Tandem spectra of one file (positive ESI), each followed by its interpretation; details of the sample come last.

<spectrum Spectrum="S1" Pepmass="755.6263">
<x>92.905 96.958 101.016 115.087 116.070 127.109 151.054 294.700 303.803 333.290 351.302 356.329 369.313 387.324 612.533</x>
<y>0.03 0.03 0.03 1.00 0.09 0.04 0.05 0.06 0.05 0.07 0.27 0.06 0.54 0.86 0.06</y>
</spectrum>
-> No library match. No formula scored well. By mass alone: 116.070 C5H10NO2+, 115.087 C5H11N2O+. RT = 537 s

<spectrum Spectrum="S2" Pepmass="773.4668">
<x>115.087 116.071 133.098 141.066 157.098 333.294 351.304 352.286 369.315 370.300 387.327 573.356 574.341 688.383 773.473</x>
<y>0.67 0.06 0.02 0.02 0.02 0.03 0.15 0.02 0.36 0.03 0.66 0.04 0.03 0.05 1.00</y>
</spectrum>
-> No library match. No formula scored well. By mass alone: 116.071 C5H10NO2+, 115.087 C5H11N2O+. RT = 537 s

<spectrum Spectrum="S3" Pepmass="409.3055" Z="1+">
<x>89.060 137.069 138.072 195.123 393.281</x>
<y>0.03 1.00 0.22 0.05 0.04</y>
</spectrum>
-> [M+Na]+ of C21H42N2O4; a weak lead is 3-hydroxyhexadecanoyl ornithine, CCCCCCCCCCCCCC(O)CC(=O)NC(CCCN)C(=O)O or something close to it. Estimated probability 0.54. RT = 538 s.
Chance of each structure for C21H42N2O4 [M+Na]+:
3-hydroxyhexadecanoyl ornithine, CCCCCCCCCCCCCC(O)CC(=O)NC(CCCN)C(=O)O (0.08)
none of these (0.92)

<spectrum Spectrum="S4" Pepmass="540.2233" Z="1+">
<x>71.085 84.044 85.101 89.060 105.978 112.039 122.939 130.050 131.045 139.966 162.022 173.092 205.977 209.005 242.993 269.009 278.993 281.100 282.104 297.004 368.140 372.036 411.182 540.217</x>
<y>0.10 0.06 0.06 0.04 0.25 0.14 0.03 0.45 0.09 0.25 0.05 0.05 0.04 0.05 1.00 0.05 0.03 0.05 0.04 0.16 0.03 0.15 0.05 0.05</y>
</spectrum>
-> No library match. No formula scored well. By mass alone: 130.050 C5H8NO3+, 112.039 C5H6NO2+, 85.101 C6H13+, 84.044 C4H6NO+, 71.085 C5H11+. RT = 538 s

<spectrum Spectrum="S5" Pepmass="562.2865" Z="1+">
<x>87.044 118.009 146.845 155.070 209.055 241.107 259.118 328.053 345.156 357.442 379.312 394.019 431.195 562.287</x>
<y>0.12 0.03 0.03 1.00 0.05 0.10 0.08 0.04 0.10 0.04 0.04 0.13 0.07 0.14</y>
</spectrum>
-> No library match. No formula scored well. By mass alone: 155.070 C8H11O3+, 87.044 C4H7O2+. RT = 540 s

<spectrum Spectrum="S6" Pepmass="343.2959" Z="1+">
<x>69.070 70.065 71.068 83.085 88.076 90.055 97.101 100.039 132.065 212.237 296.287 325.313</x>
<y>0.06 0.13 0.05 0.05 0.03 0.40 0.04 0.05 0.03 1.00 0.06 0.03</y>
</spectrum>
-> Main product ions: 212.237 C14H30N+, 90.055 C3H8NO2+. Ion formula probably C19H39N2O3+. Estimated probability 0.83. RT = 540 s

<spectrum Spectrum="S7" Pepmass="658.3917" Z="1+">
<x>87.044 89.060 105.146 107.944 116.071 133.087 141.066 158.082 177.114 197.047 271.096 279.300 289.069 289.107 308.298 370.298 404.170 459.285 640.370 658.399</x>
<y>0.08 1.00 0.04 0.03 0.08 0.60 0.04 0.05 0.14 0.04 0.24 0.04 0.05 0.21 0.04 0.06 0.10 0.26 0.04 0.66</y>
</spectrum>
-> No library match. No formula scored well. By mass alone: 158.082 C7H12NO3+, 89.060 C4H9O2+, 87.044 C4H7O2+. RT = 544 s

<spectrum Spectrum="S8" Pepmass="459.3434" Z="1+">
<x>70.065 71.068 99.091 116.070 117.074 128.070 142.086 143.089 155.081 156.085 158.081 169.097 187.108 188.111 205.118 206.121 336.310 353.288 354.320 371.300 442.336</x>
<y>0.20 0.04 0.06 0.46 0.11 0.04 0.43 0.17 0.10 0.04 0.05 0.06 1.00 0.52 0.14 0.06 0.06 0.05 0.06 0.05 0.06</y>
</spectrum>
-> Fragments: 187.108 C8H15N2O3+, 142.086 C7H12NO2+, 116.070 C5H10NO2+, 70.065 C4H8N+. Ion formula probably C24H47N2O6+. Estimated probability 0.82. RT = 546 s

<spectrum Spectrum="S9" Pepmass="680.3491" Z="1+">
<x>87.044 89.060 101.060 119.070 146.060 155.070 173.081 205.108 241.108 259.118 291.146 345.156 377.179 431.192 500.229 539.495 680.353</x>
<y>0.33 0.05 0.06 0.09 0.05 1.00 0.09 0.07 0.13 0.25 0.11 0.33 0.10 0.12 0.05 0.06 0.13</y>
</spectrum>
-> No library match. Tentative formulas, best first: C31H54NO15+ (score 0.66, explains 92%). The first would be C31H50O15 as [M+NH4]+. Assuming C31H54NO15+: peaks explained: 345.156 C16H25O8+, 155.070 C8H11O3+, 87.044 C4H7O2+. RT = 547 s

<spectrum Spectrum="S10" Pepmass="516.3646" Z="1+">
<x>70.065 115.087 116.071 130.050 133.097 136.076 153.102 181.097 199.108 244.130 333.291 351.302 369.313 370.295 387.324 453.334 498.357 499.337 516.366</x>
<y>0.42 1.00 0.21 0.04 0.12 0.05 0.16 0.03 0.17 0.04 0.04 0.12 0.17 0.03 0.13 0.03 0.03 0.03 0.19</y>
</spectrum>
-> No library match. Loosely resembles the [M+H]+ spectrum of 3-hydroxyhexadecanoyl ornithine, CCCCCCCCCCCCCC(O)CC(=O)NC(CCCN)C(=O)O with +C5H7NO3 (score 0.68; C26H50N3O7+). Tentative formulas, best first: C26H50N3O7+ (score 0.86, explains 97%). Assuming C26H50N3O7+: main product ions: 369.313 C21H41N2O3+, 199.108 C9H15N2O3+, 153.102 C8H13N2O+, 116.071 C5H10NO2+, 115.087 C5H11N2O+, 70.065 C4H8N+. RT = 550 s

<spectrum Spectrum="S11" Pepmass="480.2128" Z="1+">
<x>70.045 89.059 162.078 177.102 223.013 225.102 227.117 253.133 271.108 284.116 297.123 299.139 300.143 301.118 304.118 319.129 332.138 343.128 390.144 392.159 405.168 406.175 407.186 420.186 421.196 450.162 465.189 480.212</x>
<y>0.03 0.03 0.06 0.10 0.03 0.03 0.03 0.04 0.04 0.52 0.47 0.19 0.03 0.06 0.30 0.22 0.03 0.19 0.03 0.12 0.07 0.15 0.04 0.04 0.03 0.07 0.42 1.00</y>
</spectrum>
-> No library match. Tentative formulas, best first: C26H30N3O6+ (score 0.10, explains 88%). RT = 551 s

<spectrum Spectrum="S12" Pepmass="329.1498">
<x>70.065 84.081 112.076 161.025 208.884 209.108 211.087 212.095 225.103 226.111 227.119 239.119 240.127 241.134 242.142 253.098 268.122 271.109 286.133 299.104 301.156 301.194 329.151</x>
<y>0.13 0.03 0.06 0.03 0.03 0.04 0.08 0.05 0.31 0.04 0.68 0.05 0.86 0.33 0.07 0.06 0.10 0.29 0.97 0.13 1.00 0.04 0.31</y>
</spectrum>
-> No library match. No formula scored well. By mass alone: 112.076 C6H10NO+, 70.065 C4H8N+. RT = 551 s

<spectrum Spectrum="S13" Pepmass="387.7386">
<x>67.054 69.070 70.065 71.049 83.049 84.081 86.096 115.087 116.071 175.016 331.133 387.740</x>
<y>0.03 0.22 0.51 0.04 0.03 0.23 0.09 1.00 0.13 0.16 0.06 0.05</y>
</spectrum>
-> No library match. No formula scored well. By mass alone: 116.071 C5H10NO2+, 115.087 C5H11N2O+, 86.096 C5H12N+, 84.081 C5H10N+, 70.065 C4H8N+, 69.070 C5H9+. RT = 552 s

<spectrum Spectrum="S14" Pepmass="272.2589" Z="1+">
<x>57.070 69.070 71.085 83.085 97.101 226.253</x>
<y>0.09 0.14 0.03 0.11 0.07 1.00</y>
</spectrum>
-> Fragments: 226.253 C15H32N+, 97.101 C7H13+, 83.085 C6H11+, 69.070 C5H9+, 57.070 C4H9+. [M+H]+ of C16H33NO2; a weak lead is 2-aminohexadecanoic acid, CCCCCCCCCCCCCCC(N)C(=O)O or something close to it. Likely class: Carboxylic acids and derivatives. Estimated probability 0.50. RT = 552 s.
Chance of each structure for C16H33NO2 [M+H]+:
2-aminohexadecanoic acid, CCCCCCCCCCCCCCC(N)C(=O)O (0.50)
none of these (0.50)

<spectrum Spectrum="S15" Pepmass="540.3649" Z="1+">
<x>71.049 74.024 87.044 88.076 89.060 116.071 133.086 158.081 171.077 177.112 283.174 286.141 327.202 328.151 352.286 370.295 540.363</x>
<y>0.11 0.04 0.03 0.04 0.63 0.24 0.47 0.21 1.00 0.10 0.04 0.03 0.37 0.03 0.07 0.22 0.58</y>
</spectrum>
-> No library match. Tentative formulas, best first: C28H50N3O7+ (score 0.28, explains 87%). By mass alone: 171.077 C7H11N2O3+, 158.081 C7H12NO3+, 133.086 C6H13O3+, 116.071 C5H10NO2+, 89.060 C4H9O2+, 71.049 C4H7O+. RT = 554 s

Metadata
Sample origin: Burkholderia
Instrument: Orbitrap ID-X
Run details: medium: M20; method: Orbitrap ID-X LC-MS/MS; extract: methanol pellet extraction
Title: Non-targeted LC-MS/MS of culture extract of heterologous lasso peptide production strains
